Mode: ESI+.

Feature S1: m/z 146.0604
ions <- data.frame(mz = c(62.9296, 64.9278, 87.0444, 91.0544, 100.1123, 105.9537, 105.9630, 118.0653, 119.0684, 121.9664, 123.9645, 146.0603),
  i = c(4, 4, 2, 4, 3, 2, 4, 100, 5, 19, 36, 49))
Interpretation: Precursor loses CO to 118.0653. Ion formula probably C9H8NO+. May be an in-source fragment. RT = 6.3 min

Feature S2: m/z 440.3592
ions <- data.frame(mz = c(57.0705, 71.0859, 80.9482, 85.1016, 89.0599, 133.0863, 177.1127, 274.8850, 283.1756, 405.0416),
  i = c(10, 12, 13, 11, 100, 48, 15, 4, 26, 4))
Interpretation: [M+NH4]+ of C22H46O7; a weak lead is CCCCCCCCCCOCCOCCOCCOCCOCCOCCO or something close to it. Class: Organooxygen compounds. RT = 6.2 min.
Possible structures for C22H46O7 [M+NH4]+ (probability): CCCCCCCCCCOCCOCCOCCOCCOCCOCCO (61%); CC(C)CCCCCCCOCCOCCOCCOCCOCCOCCO (6%); none of these (33%)

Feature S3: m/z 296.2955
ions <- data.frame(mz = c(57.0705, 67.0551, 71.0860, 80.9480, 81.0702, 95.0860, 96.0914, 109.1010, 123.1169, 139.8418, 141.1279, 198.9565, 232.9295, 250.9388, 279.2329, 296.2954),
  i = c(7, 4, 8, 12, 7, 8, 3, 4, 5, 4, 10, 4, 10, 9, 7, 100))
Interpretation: Reads as inorganic or metal-containing ion. This scan alone may not settle the call. RT = 6.3 min

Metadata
Acquired on: Q Exactive
Treatment: iron added
Run type: standard
Study: Cheese culture extracts 20190516
